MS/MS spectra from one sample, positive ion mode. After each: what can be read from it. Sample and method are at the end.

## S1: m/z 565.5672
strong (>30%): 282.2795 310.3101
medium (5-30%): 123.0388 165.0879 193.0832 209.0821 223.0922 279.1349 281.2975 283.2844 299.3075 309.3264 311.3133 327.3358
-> [M+H]+ of C36H72N2O2; a weak lead is N-[2-(hexadecanoylamino)ethyl]octadecanamide, CCCCCCCCCCCCCCCCCC(=O)NCCNC(=O)CCCCCCCCCCCCCCC or something close to it. This scan alone may not settle the call. Estimated probability 0.69. Observed at 12.0 min.
Peak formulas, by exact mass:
m/z 327.3358 C20H43N2O+
m/z 310.3101 C20H40NO+
m/z 309.3264 C20H41N2+
m/z 282.2795 C18H36NO+
Candidates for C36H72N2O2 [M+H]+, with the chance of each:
N-[2-(hexadecanoylamino)ethyl]octadecanamide, CCCCCCCCCCCCCCCCCC(=O)NCCNC(=O)CCCCCCCCCCCCCCC (0.69)
other (0.31)

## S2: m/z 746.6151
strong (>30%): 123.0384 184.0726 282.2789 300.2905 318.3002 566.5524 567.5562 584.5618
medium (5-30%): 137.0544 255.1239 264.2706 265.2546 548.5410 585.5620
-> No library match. No formula scored well. Precursor loses C6H10O5 to 584.5618, C6H12O6 to 566.5524. Observed at 12.2 min.

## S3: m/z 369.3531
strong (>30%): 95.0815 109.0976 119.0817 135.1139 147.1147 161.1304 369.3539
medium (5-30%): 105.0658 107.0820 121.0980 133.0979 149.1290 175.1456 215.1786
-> Ion formula C27H45+; adduct and structure open. Much of the strong signal is not assigned to this ion. Observed at 12.5 min.

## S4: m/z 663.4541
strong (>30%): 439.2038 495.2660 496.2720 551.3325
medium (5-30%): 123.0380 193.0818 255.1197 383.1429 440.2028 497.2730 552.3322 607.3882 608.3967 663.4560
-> [M+H]+ of C42H63O4P; best candidate, uncertain: Tris(2,4-di-tert-butylphenyl)phosphate, CC(C)(C)c1ccc(OP(=O)(Oc2ccc(C(C)(C)C)cc2C(C)(C)C)Oc2ccc(C(C)(C)C)cc2C(C)(C)C)c(C(C)(C)C)c1. Estimated probability 0.51. Observed at 13.7 min.
Peak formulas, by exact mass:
m/z 663.4560 precursor
m/z 608.3967 C38H57O4P+•
m/z 607.3882 C38H56O4P+ loss of C4H8
m/z 495.2660 C30H40O4P+
m/z 439.2038 C26H32O4P+
m/z 383.1429 C22H24O4P+
Candidates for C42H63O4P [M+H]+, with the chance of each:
Tris(2,4-di-tert-butylphenyl)phosphate, CC(C)(C)c1ccc(OP(=O)(Oc2ccc(C(C)(C)C)cc2C(C)(C)C)Oc2ccc(C(C)(C)C)cc2C(C)(C)C)c(C(C)(C)C)c1 (0.51)
other (0.49)

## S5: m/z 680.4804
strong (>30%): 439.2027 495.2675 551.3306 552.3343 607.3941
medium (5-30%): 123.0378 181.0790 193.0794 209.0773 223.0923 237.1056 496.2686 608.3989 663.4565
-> Likely Tris(2,4-di-tert-butylphenyl)phosphate, CC(C)(C)c1ccc(OP(=O)(Oc2ccc(C(C)(C)C)cc2C(C)(C)C)Oc2ccc(C(C)(C)C)cc2C(C)(C)C)c(C(C)(C)C)c1 or a close isomer (C42H63O4P, [M+NH4]+). Class: Organic phosphoric acids and derivatives. Estimated probability 0.81. Observed at 13.7 min.
Peak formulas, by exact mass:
m/z 663.4565 C42H64O4P+ loss of NH3
m/z 607.3941 C38H56O4P+ loss of C4H11N
m/z 552.3343 C34H49O4P+•
m/z 551.3306 C34H48O4P+
m/z 495.2675 C30H40O4P+
m/z 439.2027 C26H32O4P+
Candidates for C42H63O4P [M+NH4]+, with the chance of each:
Tris(2,4-di-tert-butylphenyl)phosphate, CC(C)(C)c1ccc(OP(=O)(Oc2ccc(C(C)(C)C)cc2C(C)(C)C)Oc2ccc(C(C)(C)C)cc2C(C)(C)C)c(C(C)(C)C)c1 (0.38)
other (0.62)

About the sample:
Organism or sample type: Homo sapiens
Instrument: maXis
Sample metadata: method: Bruker maXis Impact II, C18 reversed-phase LC-MS/MS; material: sputum; clinical group: cystic fibrosis; extract: ethyl acetate and methanol
Data set: Longitudinal CF Sputum Samples
